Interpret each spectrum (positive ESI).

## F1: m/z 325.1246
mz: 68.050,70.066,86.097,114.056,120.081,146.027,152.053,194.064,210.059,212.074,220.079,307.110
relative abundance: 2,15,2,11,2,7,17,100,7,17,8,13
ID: Fragments with one fitting formula: 114.056 C5H8NO2+, 70.066 C4H8N+. No formula scored well. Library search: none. Retention 912 s.

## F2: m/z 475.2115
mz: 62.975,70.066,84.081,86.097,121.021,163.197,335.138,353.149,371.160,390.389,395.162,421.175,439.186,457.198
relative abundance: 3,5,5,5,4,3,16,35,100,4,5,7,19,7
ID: Fragments with one fitting formula: 70.066 C4H8N+. No formula scored well. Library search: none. Retention 921 s.

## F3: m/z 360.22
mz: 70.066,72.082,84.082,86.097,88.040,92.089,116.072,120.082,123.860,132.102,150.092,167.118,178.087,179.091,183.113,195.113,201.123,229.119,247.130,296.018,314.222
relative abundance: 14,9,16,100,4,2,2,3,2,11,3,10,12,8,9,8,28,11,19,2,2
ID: Fragments with one fitting formula: 86.097 C5H12N+, 84.082 C5H10N+, 72.082 C4H10N+, 70.066 C4H8N+. No formula scored well. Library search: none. Retention 926 s.

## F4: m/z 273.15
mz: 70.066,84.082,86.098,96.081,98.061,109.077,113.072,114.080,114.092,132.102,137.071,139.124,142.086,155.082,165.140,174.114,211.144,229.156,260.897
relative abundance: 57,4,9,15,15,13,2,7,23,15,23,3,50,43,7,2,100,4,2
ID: Fragments with one fitting formula: 165.140 C10H17N2+, 109.077 C6H9N2+, 96.081 C6H10N+, 86.098 C5H12N+, 70.066 C4H8N+. No formula scored well. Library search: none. Retention 926 s.

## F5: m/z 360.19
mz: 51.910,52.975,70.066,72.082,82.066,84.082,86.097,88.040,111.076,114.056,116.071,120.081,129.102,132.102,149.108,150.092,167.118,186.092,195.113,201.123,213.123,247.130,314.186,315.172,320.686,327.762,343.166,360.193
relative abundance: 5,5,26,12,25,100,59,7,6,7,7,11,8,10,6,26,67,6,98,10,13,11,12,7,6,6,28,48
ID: Fragments with one fitting formula: 116.071 C5H10NO2+, 114.056 C5H8NO2+, 88.040 C3H6NO2+, 86.097 C5H12N+, 84.082 C5H10N+, 82.066 C5H8N+, 72.082 C4H10N+, 70.066 C4H8N+. No formula scored well. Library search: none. Retention 912 s.

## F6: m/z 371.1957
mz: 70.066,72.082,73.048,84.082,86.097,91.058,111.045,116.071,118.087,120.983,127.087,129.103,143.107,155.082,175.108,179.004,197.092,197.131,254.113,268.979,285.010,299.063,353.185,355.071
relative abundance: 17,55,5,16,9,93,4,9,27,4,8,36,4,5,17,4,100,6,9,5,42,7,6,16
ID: Fragments with one fitting formula: 118.087 C5H12NO2+, 116.071 C5H10NO2+, 86.097 C5H12N+, 84.082 C5H10N+, 72.082 C4H10N+, 70.066 C4H8N+. No formula scored well. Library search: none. Retention 914 s.

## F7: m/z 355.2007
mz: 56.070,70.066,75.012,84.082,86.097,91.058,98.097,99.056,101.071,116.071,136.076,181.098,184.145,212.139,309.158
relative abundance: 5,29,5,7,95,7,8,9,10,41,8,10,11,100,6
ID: Fragments with one fitting formula: 116.071 C5H10NO2+, 101.071 C4H9N2O+, 99.056 C4H7N2O+, 98.097 C6H12N+, 86.097 C5H12N+, 84.082 C5H10N+, 70.066 C4H8N+. No formula scored well. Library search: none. Retention 926 s.

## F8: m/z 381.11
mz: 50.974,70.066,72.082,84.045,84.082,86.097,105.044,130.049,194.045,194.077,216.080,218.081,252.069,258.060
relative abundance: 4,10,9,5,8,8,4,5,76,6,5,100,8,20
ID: Fragments with one fitting formula: 86.097 C5H12N+, 84.082 C5H10N+, 84.045 C4H6NO+, 72.082 C4H10N+, 70.066 C4H8N+. No formula scored well. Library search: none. Retention 914 s.

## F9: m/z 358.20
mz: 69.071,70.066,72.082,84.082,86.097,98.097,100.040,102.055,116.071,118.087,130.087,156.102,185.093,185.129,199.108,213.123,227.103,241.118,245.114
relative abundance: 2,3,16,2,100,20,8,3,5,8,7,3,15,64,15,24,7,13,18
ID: Fragments with one fitting formula: 118.087 C5H12NO2+, 116.071 C5H10NO2+, 100.040 C4H6NO2+, 98.097 C6H12N+, 86.097 C5H12N+, 72.082 C4H10N+. No formula scored well. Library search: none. Retention 902 s.

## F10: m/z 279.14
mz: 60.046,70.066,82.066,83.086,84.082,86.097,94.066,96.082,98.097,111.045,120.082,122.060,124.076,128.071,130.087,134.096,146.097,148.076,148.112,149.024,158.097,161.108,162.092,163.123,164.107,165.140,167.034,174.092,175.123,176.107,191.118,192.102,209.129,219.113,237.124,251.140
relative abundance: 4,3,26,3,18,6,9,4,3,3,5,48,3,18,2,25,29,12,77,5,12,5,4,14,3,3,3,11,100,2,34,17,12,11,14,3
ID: Fragments with one fitting formula: 158.097 C11H12N+, 120.082 C8H10N+, 94.066 C6H8N+, 86.097 C5H12N+, 84.082 C5H10N+, 82.066 C5H8N+. No formula scored well. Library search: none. Retention 921 s.

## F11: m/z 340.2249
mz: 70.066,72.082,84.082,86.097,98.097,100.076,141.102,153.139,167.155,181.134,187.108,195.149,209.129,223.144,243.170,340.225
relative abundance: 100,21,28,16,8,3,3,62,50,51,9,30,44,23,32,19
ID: Fragments with one fitting formula: 98.097 C6H12N+, 86.097 C5H12N+, 84.082 C5H10N+, 72.082 C4H10N+, 70.066 C4H8N+. No formula scored well. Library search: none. Retention 893 s.

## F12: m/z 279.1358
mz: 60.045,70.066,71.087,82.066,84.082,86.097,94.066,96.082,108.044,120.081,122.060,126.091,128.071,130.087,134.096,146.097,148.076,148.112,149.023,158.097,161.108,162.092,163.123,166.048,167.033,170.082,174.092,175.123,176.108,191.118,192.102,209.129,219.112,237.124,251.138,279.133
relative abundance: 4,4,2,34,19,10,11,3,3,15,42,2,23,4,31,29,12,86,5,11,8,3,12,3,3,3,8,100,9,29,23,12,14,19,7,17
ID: Fragments with one fitting formula: 94.066 C6H8N+, 86.097 C5H12N+, 84.082 C5H10N+, 82.066 C5H8N+. No formula scored well. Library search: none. Retention 918 s.

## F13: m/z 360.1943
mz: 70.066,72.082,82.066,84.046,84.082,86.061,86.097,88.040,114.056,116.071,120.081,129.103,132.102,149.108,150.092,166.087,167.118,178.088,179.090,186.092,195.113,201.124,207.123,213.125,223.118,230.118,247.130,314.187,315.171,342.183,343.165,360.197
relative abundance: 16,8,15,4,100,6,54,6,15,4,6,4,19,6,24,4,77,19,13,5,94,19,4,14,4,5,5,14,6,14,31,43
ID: Fragments with one fitting formula: 120.081 C8H10N+, 114.056 C5H8NO2+, 88.040 C3H6NO2+, 86.097 C5H12N+, 86.061 C4H8NO+, 84.082 C5H10N+, 82.066 C5H8N+, 72.082 C4H10N+, 70.066 C4H8N+. No formula scored well. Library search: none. Retention 921 s.

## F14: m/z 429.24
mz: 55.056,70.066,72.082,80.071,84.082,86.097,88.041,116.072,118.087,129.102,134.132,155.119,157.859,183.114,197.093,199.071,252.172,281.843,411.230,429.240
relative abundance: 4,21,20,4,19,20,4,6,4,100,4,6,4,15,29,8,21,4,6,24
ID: Fragments with one fitting formula: 116.072 C5H10NO2+, 86.097 C5H12N+, 84.082 C5H10N+, 72.082 C4H10N+, 70.066 C4H8N+. No formula scored well. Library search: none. Retention 908 s.

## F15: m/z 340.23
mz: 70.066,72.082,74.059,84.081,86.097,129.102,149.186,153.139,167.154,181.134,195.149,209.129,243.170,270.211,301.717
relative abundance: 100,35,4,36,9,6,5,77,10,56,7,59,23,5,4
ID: Fragments with one fitting formula: 86.097 C5H12N+, 84.081 C5H10N+, 72.082 C4H10N+, 70.066 C4H8N+. No formula scored well. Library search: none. Retention 904 s.

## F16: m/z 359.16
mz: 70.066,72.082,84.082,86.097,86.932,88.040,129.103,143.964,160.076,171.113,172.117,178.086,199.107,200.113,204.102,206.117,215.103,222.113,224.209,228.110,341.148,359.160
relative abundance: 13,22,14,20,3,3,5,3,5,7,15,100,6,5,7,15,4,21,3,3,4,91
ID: Fragments with one fitting formula: 86.097 C5H12N+, 84.082 C5H10N+, 72.082 C4H10N+, 70.066 C4H8N+. No formula scored well. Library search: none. Retention 920 s.

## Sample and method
Sample origin: Streptomyces coelicolor
Acquired on: Diones UltiMate 3000
Study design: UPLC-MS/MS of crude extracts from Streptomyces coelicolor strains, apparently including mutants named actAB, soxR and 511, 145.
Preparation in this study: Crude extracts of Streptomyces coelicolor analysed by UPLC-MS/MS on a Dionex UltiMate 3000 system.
Study: Streptomyces data August 2019
Tags: Streptomyces
Accession: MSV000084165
